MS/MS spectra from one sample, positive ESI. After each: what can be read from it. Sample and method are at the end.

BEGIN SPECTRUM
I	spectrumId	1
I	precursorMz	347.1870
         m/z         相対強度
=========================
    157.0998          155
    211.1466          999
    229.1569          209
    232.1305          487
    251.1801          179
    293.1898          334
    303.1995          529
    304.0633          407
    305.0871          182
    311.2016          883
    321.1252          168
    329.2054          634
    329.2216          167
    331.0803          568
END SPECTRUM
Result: Best ion formula, uncertain: C20H27O5+. This spectrum alone may not be enough to confirm it. Retention 256 s.

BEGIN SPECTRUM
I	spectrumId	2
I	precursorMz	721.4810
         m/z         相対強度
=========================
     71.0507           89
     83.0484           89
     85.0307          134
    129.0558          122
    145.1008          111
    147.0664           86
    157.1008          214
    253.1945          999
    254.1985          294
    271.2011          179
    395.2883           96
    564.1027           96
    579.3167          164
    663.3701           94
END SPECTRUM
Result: Fragments with one fitting formula: 157.1008 C12H13+, 145.1008 C11H13+. Formula: undetermined. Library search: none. Retention 256 s.

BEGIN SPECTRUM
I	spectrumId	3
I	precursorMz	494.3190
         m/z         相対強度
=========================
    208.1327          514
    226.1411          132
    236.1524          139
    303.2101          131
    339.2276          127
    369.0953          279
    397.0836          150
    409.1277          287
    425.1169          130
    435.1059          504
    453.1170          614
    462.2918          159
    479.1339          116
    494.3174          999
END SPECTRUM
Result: Precursor loses CH4O to 462.2918. Formula: undetermined. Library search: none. Retention 258 s.

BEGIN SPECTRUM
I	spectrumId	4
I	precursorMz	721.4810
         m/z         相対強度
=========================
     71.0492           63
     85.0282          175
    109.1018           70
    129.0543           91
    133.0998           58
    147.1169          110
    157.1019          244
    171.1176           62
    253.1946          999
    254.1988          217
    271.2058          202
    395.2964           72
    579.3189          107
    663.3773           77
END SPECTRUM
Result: Fragments with one fitting formula: 171.1176 C13H15+, 157.1019 C12H13+, 147.1169 C11H15+, 109.1018 C8H13+, 85.0282 C4H5O2+, 71.0492 C4H7O+. Formula candidates: C43H65N2O7+ 0.12. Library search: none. Retention 258 s.

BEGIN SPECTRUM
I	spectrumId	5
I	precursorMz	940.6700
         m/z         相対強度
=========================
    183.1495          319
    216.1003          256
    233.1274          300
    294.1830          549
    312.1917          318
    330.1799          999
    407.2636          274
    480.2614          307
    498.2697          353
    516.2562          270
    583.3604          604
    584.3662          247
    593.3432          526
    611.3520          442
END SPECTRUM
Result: Formula: undetermined. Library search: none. Retention 259 s.

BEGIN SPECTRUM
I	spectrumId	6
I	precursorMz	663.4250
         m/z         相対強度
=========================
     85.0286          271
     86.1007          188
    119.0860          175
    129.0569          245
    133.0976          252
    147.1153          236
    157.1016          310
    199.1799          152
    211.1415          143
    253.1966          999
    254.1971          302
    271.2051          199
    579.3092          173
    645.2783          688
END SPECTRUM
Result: Fragments with one fitting formula: 157.1016 C12H13+, 133.0976 C5H13N2O2+, 119.0860 C9H11+, 85.0286 C4H5O2+. Formula: undetermined. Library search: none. Retention 260 s.

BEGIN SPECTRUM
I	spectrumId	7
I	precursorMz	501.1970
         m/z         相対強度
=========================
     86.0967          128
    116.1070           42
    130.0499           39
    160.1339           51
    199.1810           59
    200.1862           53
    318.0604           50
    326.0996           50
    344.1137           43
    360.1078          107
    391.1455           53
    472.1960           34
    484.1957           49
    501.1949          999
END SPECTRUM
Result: Fragments with one fitting formula: 160.1339 C8H18NO2+, 130.0499 C5H8NO3+, 86.0967 C5H12N+. Formula: undetermined. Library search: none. Retention 261 s.

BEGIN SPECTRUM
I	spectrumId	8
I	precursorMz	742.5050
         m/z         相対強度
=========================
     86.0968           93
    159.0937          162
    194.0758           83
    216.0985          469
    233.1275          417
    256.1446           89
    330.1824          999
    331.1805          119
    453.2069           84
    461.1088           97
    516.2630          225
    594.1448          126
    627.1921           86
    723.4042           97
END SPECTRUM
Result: Fragments with one fitting formula: 86.0968 C5H12N+. Formula: undetermined. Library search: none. Retention 264 s.

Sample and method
Source: Lecanicillium psalliotae
Instrument: Xevo TQ MS
Strain: H35
Medium: oats
Title: L psaliote H35 pure compared on three substrates
Accession: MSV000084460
